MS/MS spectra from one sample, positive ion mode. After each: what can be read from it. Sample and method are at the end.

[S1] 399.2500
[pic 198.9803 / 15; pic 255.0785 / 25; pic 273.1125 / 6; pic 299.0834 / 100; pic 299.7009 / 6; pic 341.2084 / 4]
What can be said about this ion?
The ion is C18H40O7P+. A better scan would help confirm this. Some main peaks are unassigned, so the spectrum may be mixed. Retention time: 18.8 min.

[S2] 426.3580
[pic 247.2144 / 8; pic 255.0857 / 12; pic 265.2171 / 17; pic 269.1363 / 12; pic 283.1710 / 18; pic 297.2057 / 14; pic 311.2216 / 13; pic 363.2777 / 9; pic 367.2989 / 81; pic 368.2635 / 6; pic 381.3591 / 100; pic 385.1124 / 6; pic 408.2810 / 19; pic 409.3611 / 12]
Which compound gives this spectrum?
Ion formula probably C25H48NO4+. Retention time: 18.9 min.

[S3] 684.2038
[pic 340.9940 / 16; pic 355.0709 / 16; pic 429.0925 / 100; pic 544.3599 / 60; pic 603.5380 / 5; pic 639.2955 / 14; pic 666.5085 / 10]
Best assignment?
Reads as siloxane background ion. A better scan would help confirm this. Retention time: 19.0 min.

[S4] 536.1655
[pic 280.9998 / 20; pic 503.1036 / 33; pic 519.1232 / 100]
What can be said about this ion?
Reads as siloxane background ion. A better scan would help confirm this. Retention time: 19.0 min.

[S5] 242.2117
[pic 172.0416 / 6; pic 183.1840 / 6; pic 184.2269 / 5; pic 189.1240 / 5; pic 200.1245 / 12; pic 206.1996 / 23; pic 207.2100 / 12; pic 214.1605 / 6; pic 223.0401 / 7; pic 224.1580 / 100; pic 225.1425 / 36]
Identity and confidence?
Ion formula probably C14H28NO2+. Some main peaks are unassigned, so the spectrum may be mixed. Retention time: 19.1 min.

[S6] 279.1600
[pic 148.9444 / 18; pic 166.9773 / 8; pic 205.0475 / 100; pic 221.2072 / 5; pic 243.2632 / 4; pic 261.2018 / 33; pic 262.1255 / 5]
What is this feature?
The ion is C16H23O4+. A better scan would help confirm this. Some main peaks are unassigned, so the spectrum may be mixed. Retention time: 19.1 min.

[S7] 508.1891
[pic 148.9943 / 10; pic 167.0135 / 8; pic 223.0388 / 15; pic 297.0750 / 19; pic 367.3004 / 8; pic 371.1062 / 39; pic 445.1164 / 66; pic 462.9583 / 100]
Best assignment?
Reads as siloxane background ion. A better scan would help confirm this. Retention time: 19.1 min.

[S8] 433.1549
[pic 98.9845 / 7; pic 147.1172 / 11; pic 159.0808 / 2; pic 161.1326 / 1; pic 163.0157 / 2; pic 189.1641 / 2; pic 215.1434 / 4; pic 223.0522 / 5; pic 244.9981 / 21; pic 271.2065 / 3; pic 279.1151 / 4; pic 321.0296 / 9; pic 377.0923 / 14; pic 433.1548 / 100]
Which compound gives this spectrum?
Mass differences fit C4H8 to 377.0923. Small ions: 161.1326 C12H17+, 147.1172 C11H15+. Retention time: 19.2 min.

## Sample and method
Organism: Mus musculus
MS platform: LTQ Orbitrap Velos
Treatment: mock infection (PBS)
Material: lung
Method: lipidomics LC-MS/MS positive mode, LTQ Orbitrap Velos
Time: 2 days
Dataset: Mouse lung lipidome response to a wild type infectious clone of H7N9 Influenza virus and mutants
